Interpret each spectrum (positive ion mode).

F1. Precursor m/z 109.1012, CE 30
* (51.9171 82)
* (64.0923 73)
* (67.0553 817) "C5H7+ loss of C3H6"
* (69.9929 276)
* (72.9379 107)
* (79.0550 87) "C6H7+ loss of C2H6"
* (81.0707 397) "C6H9+ loss of C2H4"
* (109.1015 999) "C8H13+ precursor"
What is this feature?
Tentative composition C8H13+. It comes off at 1201 s.

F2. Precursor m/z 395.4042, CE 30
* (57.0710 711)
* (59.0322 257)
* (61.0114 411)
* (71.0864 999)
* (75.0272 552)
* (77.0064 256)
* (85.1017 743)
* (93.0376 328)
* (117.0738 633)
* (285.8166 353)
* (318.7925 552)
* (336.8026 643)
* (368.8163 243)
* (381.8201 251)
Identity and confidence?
Low-mass fragments fit 85.1017 C6H13+. No confident formula. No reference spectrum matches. It comes off at 1202 s.

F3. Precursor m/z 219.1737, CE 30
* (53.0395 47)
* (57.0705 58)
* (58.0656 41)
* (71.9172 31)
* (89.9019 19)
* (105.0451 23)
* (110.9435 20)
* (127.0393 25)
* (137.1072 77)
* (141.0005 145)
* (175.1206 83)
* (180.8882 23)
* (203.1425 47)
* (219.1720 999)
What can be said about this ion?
Low-mass fragments fit 57.0705 C4H9+. No confident formula. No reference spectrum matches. It comes off at 1206 s.

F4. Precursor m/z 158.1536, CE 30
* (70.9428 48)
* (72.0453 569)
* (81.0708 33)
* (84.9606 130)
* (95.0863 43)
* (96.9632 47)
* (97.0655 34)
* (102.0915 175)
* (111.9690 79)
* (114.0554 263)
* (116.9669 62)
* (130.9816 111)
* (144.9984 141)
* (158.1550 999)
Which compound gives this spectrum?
Ion C9H20NO+, likely [M+H]+ of C9H19NO; structure open. It comes off at 1206 s.

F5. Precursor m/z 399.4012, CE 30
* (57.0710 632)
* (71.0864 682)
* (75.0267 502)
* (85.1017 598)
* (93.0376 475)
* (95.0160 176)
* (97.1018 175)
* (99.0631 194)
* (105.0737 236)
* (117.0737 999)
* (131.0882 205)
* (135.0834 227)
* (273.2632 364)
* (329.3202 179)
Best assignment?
Low-mass fragments fit 97.1018 C7H13+, 85.1017 C6H13+. No confident formula. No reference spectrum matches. It comes off at 1220 s.

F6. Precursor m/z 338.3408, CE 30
* (57.0710 919) "C4H9+"
* (59.0322 421)
* (61.0112 436)
* (69.0707 533) "C5H9+"
* (69.9907 776)
* (71.0863 999) "C5H11+"
* (75.0265 387)
* (81.0708 458) "C6H9+"
* (83.0863 659) "C6H11+"
* (85.1018 512) "C6H13+"
* (97.1018 676) "C7H13+"
* (109.1015 376) "C8H13+"
* (111.1177 619) "C8H15+"
* (338.3438 491) "C22H44NO+ precursor"
What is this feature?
Ion C22H44NO+, likely [M+H]+ of C22H43NO; structure open. It comes off at 1224 s.

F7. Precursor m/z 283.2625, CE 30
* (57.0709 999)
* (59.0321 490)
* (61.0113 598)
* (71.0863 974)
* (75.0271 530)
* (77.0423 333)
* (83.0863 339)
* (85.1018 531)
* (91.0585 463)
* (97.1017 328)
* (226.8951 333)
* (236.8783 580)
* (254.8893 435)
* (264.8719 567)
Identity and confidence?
Composition C18H35O2+; not identified further. Some main peaks are unassigned, so the spectrum may be mixed. It comes off at 1225 s.

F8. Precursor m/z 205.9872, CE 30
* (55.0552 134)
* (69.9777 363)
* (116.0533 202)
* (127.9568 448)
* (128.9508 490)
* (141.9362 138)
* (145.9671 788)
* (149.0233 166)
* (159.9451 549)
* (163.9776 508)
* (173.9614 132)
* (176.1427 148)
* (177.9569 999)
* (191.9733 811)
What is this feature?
Reads as inorganic or metal-containing ion. It comes off at 1230 s.

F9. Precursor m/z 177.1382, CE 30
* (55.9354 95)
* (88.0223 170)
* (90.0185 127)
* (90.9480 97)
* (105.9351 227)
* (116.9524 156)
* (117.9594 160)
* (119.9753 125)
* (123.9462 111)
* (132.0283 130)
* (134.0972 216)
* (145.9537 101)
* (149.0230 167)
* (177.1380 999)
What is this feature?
Tentative composition C11H17N2+. Some main peaks are unassigned, so the spectrum may be mixed. It comes off at 1236 s.

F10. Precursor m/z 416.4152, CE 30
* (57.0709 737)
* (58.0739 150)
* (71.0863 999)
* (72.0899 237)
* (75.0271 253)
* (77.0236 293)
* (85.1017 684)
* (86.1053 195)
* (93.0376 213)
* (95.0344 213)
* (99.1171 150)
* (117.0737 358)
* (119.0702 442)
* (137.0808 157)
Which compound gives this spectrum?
Low-mass fragments fit 119.0702 C5H11O3+, 99.1171 C7H15+, 85.1017 C6H13+, 77.0236 C2H5O3+, 71.0863 C5H11+. No confident formula. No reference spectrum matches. It comes off at 1242 s.

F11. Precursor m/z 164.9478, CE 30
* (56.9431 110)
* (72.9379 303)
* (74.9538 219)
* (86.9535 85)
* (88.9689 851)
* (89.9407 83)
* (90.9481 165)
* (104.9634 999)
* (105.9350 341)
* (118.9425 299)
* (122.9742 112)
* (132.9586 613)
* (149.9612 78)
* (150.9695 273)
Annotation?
Reads as iron adduct ion (FeC2H5O5+). It comes off at 1249 s.

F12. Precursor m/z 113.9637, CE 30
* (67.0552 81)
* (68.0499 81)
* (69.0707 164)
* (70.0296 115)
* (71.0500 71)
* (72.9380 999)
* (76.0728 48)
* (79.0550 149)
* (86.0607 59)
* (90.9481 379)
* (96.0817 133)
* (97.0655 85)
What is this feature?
Reads as iron adduct ion (FeC2H4NO+). It comes off at 1253 s.

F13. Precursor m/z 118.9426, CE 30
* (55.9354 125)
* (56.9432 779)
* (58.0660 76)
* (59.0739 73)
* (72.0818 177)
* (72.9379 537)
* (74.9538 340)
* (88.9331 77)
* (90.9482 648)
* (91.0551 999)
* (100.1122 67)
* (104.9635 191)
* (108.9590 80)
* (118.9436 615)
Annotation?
Reads as iron adduct ion (FeCH3O3+). It comes off at 1259 s.

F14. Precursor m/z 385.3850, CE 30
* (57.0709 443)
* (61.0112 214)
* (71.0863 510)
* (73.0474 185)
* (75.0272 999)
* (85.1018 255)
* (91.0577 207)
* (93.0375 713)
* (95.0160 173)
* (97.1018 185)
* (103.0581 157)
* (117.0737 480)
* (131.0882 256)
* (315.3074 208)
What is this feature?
Low-mass fragments fit 97.1018 C7H13+, 85.1018 C6H13+, 71.0863 C5H11+. No confident formula. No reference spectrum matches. It comes off at 1259 s.

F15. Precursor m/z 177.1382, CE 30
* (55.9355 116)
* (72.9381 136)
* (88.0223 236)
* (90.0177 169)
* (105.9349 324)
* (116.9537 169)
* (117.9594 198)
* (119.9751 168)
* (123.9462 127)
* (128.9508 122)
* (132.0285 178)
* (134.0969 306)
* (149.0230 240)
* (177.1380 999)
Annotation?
Tentative composition C11H17N2+. Some main peaks are unassigned, so the spectrum may be mixed. It comes off at 1260 s.

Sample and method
Source: Homo sapiens
Acquired on: Agilent 6545 QTOF
Genotype: control (empty vector)
Strain: MDA-MB-231
Extract: 80% methanol
Material: breast cancer cells
Run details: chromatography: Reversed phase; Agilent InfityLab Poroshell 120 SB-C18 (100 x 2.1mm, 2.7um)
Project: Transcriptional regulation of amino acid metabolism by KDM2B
